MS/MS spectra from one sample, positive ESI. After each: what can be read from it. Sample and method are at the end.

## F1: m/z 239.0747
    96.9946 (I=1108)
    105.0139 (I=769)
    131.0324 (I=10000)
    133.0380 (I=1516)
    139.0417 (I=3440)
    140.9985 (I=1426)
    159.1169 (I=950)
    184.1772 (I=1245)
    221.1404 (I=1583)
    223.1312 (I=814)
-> Best ion formula, uncertain: C8H15O8+. Retention time: 3.1 min.

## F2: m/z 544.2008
    181.0498 (I=10000) (C9H9O4+)
    182.0521 (I=969)
    185.0812 (I=1912) (C9H13O4+)
    199.0597 (I=1655) (C9H11O5+)
    325.0928 (I=1021) (C15H17O8+)
    343.1018 (I=2603) (C15H19O9+)
    344.1057 (I=603)
-> [M+NH4]+ of C24H30O13; a weak lead is COc1cc(C(=O)OCC2OC(Oc3cc(OC)c(OC)c(OC)c3)C(O)C(O)C2O)cc(OC)c1O or something close to it. Likely class: Tannins. Retention time: 3.3 min.
Possible structures for C24H30O13 [M+NH4]+ (probability): COc1cc(C(=O)OCC2OC(Oc3cc(OC)c(OC)c(OC)c3)C(O)C(O)C2O)cc(OC)c1O, p=0.38; other, p=0.62

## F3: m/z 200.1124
    91.0389 (I=10000) (C3H7O3+)
    99.0794 (I=1426)
    100.0743 (I=1003)
    115.0785 (I=1990)
    139.1077 (I=1390)
    156.1013 (I=1039)
    173.0789 (I=1302)
    183.1349 (I=1074)
    185.1468 (I=1109)
    200.1087 (I=1426)
-> Likely formula C6H14O6 ([M+NH4]+, ion C6H18NO6+). A better scan would help confirm this. Retention time: 3.2 min.

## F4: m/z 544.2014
    181.0492 (I=10000) (C9H9O4+)
    182.0524 (I=1543)
    185.0812 (I=2345) (C9H13O4+)
    199.0603 (I=1257) (C9H11O5+)
    325.0921 (I=1047) (C15H17O8+)
    343.0998 (I=3748) (C15H19O9+)
    344.1042 (I=599)
    527.1754 (I=354)
-> [M+NH4]+ of C24H30O13; a weak lead is COc1cc(C(=O)OCC2OC(Oc3cc(OC)c(OC)c(OC)c3)C(O)C(O)C2O)cc(OC)c1O or something close to it. Likely class: Tannins. Retention time: 3.3 min.
Possible structures for C24H30O13 [M+NH4]+ (probability): COc1cc(C(=O)OCC2OC(Oc3cc(OC)c(OC)c(OC)c3)C(O)C(O)C2O)cc(OC)c1O, p=0.38; other, p=0.62

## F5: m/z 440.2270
    151.0783 (I=1322)
    161.0606 (I=1277) (C10H9O2+)
    163.0742 (I=1526) (C10H11O2+)
    167.0712 (I=10000) (C9H11O3+)
    168.0857 (I=1367) (C5H14NO5+)
    193.0840 (I=1345) (C11H13O3+)
    355.1500 (I=1887)
    387.1802 (I=2961) (C22H27O6+)
    405.1916 (I=7817) (C22H29O7+)
    406.2032 (I=1864)
-> Likely formula C22H30O8 ([M+NH4]+, ion C22H34NO8+). Retention time: 3.1 min.
Possible structures for C22H30O8 [M+NH4]+ (probability): 5,5'-Dimethoxysecoisolariciresinol, COc1cc(CC(CO)C(CO)Cc2cc(OC)c(O)c(OC)c2)cc(OC)c1O, p=0.38; other, p=0.62

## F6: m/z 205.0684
    81.0297 (I=1614) (C3H6NaO+)
    99.0060 (I=10000) (C2H4NaO3+)
    116.9858 (I=1038)
    117.0157 (I=1427) (C2H6NaO4+)
    165.9913 (I=1427)
    175.0198 (I=6587) (C4H8NaO6+)
    176.0257 (I=1124)
    187.1358 (I=1038)
    189.1123 (I=6035)
    205.0679 (I=7319) (C6H14NaO6+ (precursor))
-> Best ion formula, uncertain: C6H14NaO6+. A better scan would help confirm this. Retention time: 3.1 min.

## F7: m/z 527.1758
    181.0488 (I=10000) (C9H9O4+)
    182.0552 (I=1461)
    185.0810 (I=2512) (C9H13O4+)
    199.0620 (I=896)
    325.0916 (I=787) (C15H17O8+)
    343.1009 (I=2874) (C15H19O9+)
    344.1023 (I=620)
-> [M+H]+ of C24H30O13; a weak lead is COc1cc(C(=O)OCC2OC(Oc3cc(OC)c(OC)c(OC)c3)C(O)C(O)C2O)cc(OC)c1O or something close to it. Likely class: Tannins. Retention time: 3.3 min.
Possible structures for C24H30O13 [M+H]+ (probability): COc1cc(C(=O)OCC2OC(Oc3cc(OC)c(OC)c(OC)c3)C(O)C(O)C2O)cc(OC)c1O, p=0.12; COc1cc(OC)c(OC2OC(COC(=O)c3cc(OC)c(O)c(OC)c3)C(O)C(O)C2O)c(OC)c1 (in silico), p=0.04; other, p=0.84

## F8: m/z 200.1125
    75.0430 (I=491) (C3H7O2+)
    91.0392 (I=10000) (C3H7O3+)
    143.0687 (I=898)
    154.1254 (I=1054)
    166.1062 (I=1186)
    168.0817 (I=491)
    184.0392 (I=503)
    187.0276 (I=539)
    191.0608 (I=503)
    200.1109 (I=419) (C6H18NO6+ (precursor))
-> Likely formula C6H14O6 ([M+NH4]+, ion C6H18NO6+). A better scan would help confirm this. Retention time: 3.2 min.
Possible structures for C6H14O6 [M+NH4]+ (probability): dimethoxymethylperoxy(dimethoxy)methane, COC(OC)OOC(OC)OC, p=0.13; 2-hydroperoxy-2-(2-hydroperoxypropan-2-ylperoxy)propane, CC(C)(OO)OOC(C)(C)OO, p=0.10; other, p=0.77

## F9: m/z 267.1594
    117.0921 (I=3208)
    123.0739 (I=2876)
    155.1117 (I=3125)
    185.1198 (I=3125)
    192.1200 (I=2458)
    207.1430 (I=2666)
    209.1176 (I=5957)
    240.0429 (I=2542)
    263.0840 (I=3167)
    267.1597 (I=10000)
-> Best ion formula, uncertain: C15H23O4+. Some main peaks are unassigned, so the spectrum may be mixed. Retention time: 3.1 min.

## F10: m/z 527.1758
    181.0503 (I=10000) (C9H9O4+)
    182.0515 (I=1044)
    183.0594 (I=765)
    185.0811 (I=1636) (C9H13O4+)
    186.0857 (I=361)
    199.0602 (I=1030) (C9H11O5+)
    325.0930 (I=584) (C15H17O8+)
    343.1000 (I=1675) (C15H19O9+)
    344.1092 (I=577)
-> [M+H]+ of C24H30O13; a weak lead is COc1cc(C(=O)OCC2OC(Oc3cc(OC)c(OC)c(OC)c3)C(O)C(O)C2O)cc(OC)c1O or something close to it. Likely class: Tannins. Retention time: 3.2 min.
Possible structures for C24H30O13 [M+H]+ (probability): COc1cc(C(=O)OCC2OC(Oc3cc(OC)c(OC)c(OC)c3)C(O)C(O)C2O)cc(OC)c1O, p=0.12; COc1cc(OC)c(OC2OC(COC(=O)c3cc(OC)c(O)c(OC)c3)C(O)C(O)C2O)c(OC)c1 (in silico), p=0.04; other, p=0.84

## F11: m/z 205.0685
    81.0311 (I=504) (C3H6NaO+)
    87.0409 (I=396)
    99.0057 (I=10000) (C2H4NaO3+)
    117.0183 (I=366)
    171.0987 (I=612)
    175.0210 (I=2646) (C4H8NaO6+)
    187.1360 (I=342)
    189.1096 (I=3354)
    190.0701 (I=438)
    205.0659 (I=3840) (C6H14NaO6+ (precursor))
-> Best ion formula, uncertain: C6H14NaO6+. A better scan would help confirm this. Retention time: 3.1 min.

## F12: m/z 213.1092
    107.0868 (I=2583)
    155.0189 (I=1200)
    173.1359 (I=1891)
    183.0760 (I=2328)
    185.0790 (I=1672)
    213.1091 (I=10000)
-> Best ion formula, uncertain: C9H18NaO4+. This ion alone may not settle the call. Retention time: 3.4 min.

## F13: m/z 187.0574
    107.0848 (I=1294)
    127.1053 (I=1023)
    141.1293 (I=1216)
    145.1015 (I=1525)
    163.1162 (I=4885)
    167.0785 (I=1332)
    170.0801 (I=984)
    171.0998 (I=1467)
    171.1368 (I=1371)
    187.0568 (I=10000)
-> Best ion formula, uncertain: C6H12NaO5+. This ion alone may not settle the call. Some main peaks are unassigned, so the spectrum may be mixed. Retention time: 3.1 min.

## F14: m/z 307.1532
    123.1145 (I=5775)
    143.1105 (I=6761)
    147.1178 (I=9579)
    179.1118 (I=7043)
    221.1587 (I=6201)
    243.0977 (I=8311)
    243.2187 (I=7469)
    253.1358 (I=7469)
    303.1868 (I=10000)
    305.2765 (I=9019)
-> Best ion formula, uncertain: C15H24NaO5+. A better scan would help confirm this. Retention time: 3.2 min.

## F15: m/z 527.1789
    95.0461 (I=416)
    114.0324 (I=377)
    140.0491 (I=392)
    153.0545 (I=533) (C8H9O3+)
    181.0498 (I=10000) (C9H9O4+)
    182.0492 (I=1238)
    185.0791 (I=3623) (C9H13O4+)
    199.0587 (I=959) (C9H11O5+)
    325.0914 (I=1028) (C15H17O8+)
    343.1013 (I=1934) (C15H19O9+)
-> [M+H]+ of C24H30O13; a weak lead is COc1cc(C(=O)OCC2OC(Oc3cc(OC)c(OC)c(OC)c3)C(O)C(O)C2O)cc(OC)c1O or something close to it. Likely class: Tannins. Retention time: 3.2 min.
Possible structures for C24H30O13 [M+H]+ (probability): COc1cc(C(=O)OCC2OC(Oc3cc(OC)c(OC)c(OC)c3)C(O)C(O)C2O)cc(OC)c1O, p=0.12; COc1cc(OC)c(OC2OC(COC(=O)c3cc(OC)c(O)c(OC)c3)C(O)C(O)C2O)c(OC)c1 (in silico), p=0.04; other, p=0.84

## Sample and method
Instrument: maXis
Study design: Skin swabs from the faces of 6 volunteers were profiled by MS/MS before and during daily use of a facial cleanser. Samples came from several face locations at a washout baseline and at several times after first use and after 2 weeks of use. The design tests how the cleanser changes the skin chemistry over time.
Run type: blank
Data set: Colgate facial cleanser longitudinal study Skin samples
Keywords: Facial cleanser, skin, temporal
